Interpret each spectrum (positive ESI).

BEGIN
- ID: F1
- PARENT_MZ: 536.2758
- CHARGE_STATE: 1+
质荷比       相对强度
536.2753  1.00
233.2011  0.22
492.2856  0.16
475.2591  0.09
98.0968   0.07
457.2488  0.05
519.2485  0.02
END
Mass differences fit CO2 to 492.2856. Candidate ion formulas, none certain: C30H38N3O6+ 0.83. Top candidate: [M+H]+ of C30H37N3O6. Under C30H38N3O6+: fragments: 519.2485 C30H35N2O6+, 492.2856 C29H38N3O4+, 475.2591 C29H35N2O4+, 457.2488 C29H33N2O3+, 233.2011 C15H25N2+, 98.0968 C6H12N+. Eluted at 5.3 min.

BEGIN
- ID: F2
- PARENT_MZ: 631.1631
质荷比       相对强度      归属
631.1628  1.00      C28H32NaO15+ precursor
331.0996  0.14      C12H20NaO9+
323.0525  0.13      C16H12NaO6+
485.1063  0.02      C22H22NaO11+ (loss of C6H10O4)
208.0598  0.01
570.1519  0.01
587.1749  0.01      C27H32NaO13+ (loss of CO2)
167.0703  0.01      C9H11O3+
387.1451  0.01      C21H23O7+
587.3148  0.01
355.1198  0.01
585.1586  0.01      C27H30NaO13+ (loss of CH2O2)
323.2831  0.01
613.1508  0.01      C28H30NaO14+ (loss of H2O)
568.1365  0.01
340.2233  0.01
249.1093  0.01      C12H18NaO4+
END
Ion C28H32NaO15+, likely [M+Na]+ of C28H32O15; structure open. Eluted at 5.3 min.
Chance of each structure for C28H32O15 [M+Na]+: COc1ccc(-c2oc3cc(OC4OC(CO)C(O)C(O)C4OC4OC(C)C(O)C(O)C4O)cc(O)c3c(=O)c2O)cc1: 10%; other: 90%

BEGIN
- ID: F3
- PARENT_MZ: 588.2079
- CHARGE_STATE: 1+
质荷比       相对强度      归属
588.2082  1.00      C29H34NO12+ precursor
84.0813   0.90
288.1440  0.46      C13H22NO6+
301.0706  0.38      C16H13O6+
144.1020  0.32
270.1333  0.14      C13H20NO5+
END
Tentative composition C29H34NO12+. This scan alone may not settle the call. Eluted at 5.4 min.

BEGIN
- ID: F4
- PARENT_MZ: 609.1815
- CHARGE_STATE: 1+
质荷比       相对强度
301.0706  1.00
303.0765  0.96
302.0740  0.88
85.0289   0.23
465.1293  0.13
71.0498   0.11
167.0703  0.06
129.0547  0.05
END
Tentatively Diosmin, COc1ccc(-c2cc(=O)c3c(O)cc(OC4OC(COC5OC(C)C(O)C(O)C5O)C(O)C(O)C4O)cc3o2)cc1O or a related isomer (C28H32O15, [M+H]+). Eluted at 5.4 min.

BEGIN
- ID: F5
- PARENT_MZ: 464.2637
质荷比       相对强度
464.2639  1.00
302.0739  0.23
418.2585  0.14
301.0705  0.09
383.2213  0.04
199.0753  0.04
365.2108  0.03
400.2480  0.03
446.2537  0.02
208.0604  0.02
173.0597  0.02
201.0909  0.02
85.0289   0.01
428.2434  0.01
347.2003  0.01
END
Tentative composition C25H38NO7+. This scan alone may not settle the call. Eluted at 5.4 min.

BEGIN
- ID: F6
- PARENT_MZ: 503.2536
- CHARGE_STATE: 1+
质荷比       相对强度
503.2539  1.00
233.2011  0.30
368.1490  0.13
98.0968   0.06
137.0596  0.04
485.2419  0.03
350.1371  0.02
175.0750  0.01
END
Candidate ion formulas, none certain: C22H39N4O7S+ 0.50. Top candidate: [M+H]+ of C22H38N4O7S. Under C22H39N4O7S+: fragments: 485.2419 C22H37N4O6S+, 368.1490 C13H26N3O7S+, 350.1371 C13H24N3O6S+, 233.2011 C15H25N2+, 175.0750 C11H11O2+, 137.0596 C8H9O2+, 98.0968 C6H12N+. Eluted at 5.4 min.

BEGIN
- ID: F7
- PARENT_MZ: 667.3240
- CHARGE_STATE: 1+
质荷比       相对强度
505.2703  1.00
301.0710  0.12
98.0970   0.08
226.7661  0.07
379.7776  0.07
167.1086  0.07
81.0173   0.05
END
Mass differences fit C6H10O5 to 505.2703. Fragments with one fitting formula: 98.0970 C6H12N+. Eluted at 5.5 min.

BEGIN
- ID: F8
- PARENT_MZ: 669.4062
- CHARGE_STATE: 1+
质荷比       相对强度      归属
273.2585  1.00      C20H33+
309.2790  0.97      C20H37O2+
291.2682  0.96      C20H35O+
95.0860   0.83      C7H11+
109.1015  0.60      C8H13+
123.1165  0.45      C9H15+
81.0704   0.43      C6H9+
163.1482  0.39      C12H19+
327.2911  0.36
149.1325  0.33      C11H17+
111.1169  0.30      C8H15+
137.1324  0.29      C10H17+
217.1951  0.27      C16H25+
113.0605  0.27      C6H9O2+
121.1017  0.27      C9H13+
345.3016  0.26
135.1169  0.25      C10H15+
97.1014   0.25      C7H13+
83.0499   0.24      C5H7O+
83.0863   0.23      C6H11+
203.1808  0.23
71.0861   0.22      C5H11+
383.9257  0.19
162.9871  0.18      C4H3O7+
107.0856  0.18      C8H11+
71.0818   0.17
END
Ion C32H61O14+, likely [M+H]+ of C32H60O14; structure open. Eluted at 5.6 min.

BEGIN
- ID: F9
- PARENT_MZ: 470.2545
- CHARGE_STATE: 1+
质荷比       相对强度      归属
470.2536  1.00      C27H36NO6+ precursor
290.2110  0.14      C18H28NO2+ (loss of C9H8O4)
452.2438  0.10      C27H34NO5+ (loss of H2O)
272.2013  0.03      C18H26NO+ (loss of C9H10O5)
139.0392  0.02      C7H7O3+
135.0446  0.02      C8H7O2+
181.0496  0.01      C9H9O4+
290.2404  0.01
316.2304  0.01
424.2509  0.01
163.0383  0.01      C9H7O3+
429.1366  0.01
435.1176  0.01
END
Tentative composition C27H36NO6+. Eluted at 5.7 min.

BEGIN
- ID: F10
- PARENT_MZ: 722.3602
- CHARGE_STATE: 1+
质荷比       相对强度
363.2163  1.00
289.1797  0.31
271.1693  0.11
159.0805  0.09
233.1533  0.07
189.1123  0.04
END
Candidate ion formulas, none certain: C33H56NO16+ 0.81; C34H60NO11S2+ 0.16. Top candidate: [M+NH4]+ of C33H52O16. Under C33H56NO16+: peaks explained: 363.2163 C21H31O5+, 289.1797 C18H25O3+, 271.1693 C18H23O2+, 233.1533 C15H21O2+, 189.1123 C9H17O4+, 159.0805 C11H11O+. Eluted at 5.7 min.

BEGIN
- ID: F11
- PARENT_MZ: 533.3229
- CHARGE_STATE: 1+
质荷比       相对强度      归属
533.3245  1.00      C29H45N2O7+ precursor
404.2807  0.57      C24H38NO4+ (loss of C5H7NO3)
386.2669  0.11
130.0500  0.10      C5H8NO3+
167.0718  0.09
266.9171  0.07
99.9282   0.07
121.1312  0.07
END
Tentative composition C29H45N2O7+. Eluted at 5.8 min.

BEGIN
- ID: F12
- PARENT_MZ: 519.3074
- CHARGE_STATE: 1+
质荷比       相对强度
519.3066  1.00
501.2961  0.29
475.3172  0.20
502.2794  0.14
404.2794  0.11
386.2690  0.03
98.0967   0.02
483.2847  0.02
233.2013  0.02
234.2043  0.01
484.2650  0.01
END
Mass differences fit H2O to 501.2961, CO2 to 475.3172. Candidate ion formulas, none certain: C28H43N2O7+ 0.83. Under C28H43N2O7+: fragments: 502.2794 C28H40NO7+, 501.2961 C28H41N2O6+, 483.2847 C28H39N2O5+, 475.3172 C27H43N2O5+, 404.2794 C24H38NO4+, 386.2690 C24H36NO3+, 233.2013 C15H25N2+, 98.0967 C6H12N+. Eluted at 5.8 min.

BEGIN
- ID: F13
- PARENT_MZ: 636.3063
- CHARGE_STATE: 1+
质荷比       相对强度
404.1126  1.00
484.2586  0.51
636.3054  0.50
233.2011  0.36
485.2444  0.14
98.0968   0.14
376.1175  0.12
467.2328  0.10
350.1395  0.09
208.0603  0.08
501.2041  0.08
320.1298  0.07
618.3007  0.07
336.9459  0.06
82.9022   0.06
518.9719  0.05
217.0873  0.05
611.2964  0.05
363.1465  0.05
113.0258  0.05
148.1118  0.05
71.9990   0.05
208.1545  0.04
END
Fragments with one fitting formula: 98.0968 C6H12N+. Candidate ion formulas, none certain: C38H42N3O6+ 0.15. Eluted at 5.8 min.

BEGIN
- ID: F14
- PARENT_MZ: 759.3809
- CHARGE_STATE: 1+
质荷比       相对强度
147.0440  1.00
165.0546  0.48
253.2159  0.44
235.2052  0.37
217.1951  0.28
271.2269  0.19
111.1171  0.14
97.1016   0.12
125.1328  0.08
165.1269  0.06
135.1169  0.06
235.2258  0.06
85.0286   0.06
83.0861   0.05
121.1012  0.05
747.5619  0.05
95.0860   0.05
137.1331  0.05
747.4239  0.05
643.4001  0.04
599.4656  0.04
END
Candidate ion formulas, none certain: C37H59O16+ 0.70. Top candidate: [M+H]+ of C37H58O16. Under C37H59O16+: fragment formulas: 271.2269 C16H31O3+, 253.2159 C16H29O2+, 235.2052 C16H27O+, 217.1951 C16H25+, 165.1269 C11H17O+, 165.0546 C9H9O3+, 147.0440 C9H7O2+, 137.1331 C10H17+, 135.1169 C10H15+, 125.1328 C9H17+, 121.1012 C9H13+, 111.1171 C8H15+, 97.1016 C7H13+, 95.0860 C7H11+, 85.0286 C4H5O2+, 83.0861 C6H11+. Eluted at 5.9 min.

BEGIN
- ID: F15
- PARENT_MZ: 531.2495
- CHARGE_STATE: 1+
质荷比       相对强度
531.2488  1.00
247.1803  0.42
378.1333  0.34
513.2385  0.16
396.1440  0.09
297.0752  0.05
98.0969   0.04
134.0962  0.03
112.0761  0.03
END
Mass differences fit H2O to 513.2385. Candidate ion formulas, none certain: C31H35N2O6+ 0.63. Under C31H35N2O6+: assigned ions: 513.2385 C31H33N2O5+, 396.1440 C22H22NO6+, 378.1333 C22H20NO5+, 297.0752 C17H13O5+, 247.1803 C15H23N2O+, 134.0962 C9H12N+, 112.0761 C6H10NO+, 98.0969 C6H12N+. Eluted at 6.0 min.

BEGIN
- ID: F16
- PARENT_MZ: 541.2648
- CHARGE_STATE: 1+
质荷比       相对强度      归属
273.1848  1.00      C18H25O2+
347.2215  0.74      C21H31O4+ (loss of C6H10O7)
365.2322  0.24      C21H33O5+ (loss of C6H8O6)
189.1123  0.22      C9H17O4+
227.1277  0.20      C12H19O4+
145.1011  0.17      C11H13+
131.0856  0.15      C10H11+
147.0804  0.15      C10H11O+
245.1381  0.14      C12H21O5+
119.0860  0.11      C9H11+
125.0962  0.11      C8H13O+
255.1741  0.11      C18H23O+
217.1583  0.08      C15H21O+
291.1956  0.07      C18H27O3+
141.0181  0.07      C6H5O4+
91.0547   0.07      C7H7+
159.1165  0.07      C12H15+
143.0856  0.06      C11H11+
157.1014  0.06      C12H13+
201.1276  0.06      C14H17O+
81.0705   0.06      C6H9+
97.1016   0.05      C7H13+
57.0342   0.05      C3H5O+
67.0549   0.05      C5H7+
105.0702  0.05      C8H9+
237.1636  0.05      C18H21+
135.0806  0.05      C9H11O+
117.0702  0.04      C9H9+
93.0703   0.04      C7H9+
79.0547   0.04      C6H7+
95.0860   0.04      C7H11+
175.1122  0.04      C12H15O+
END
Tentative composition C27H41O11+. Eluted at 6.0 min.

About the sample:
Organism: Baptisia
Instrument: Orbitrap Fusion
Sample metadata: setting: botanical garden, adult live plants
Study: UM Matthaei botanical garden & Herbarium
Tags: Plant peptides
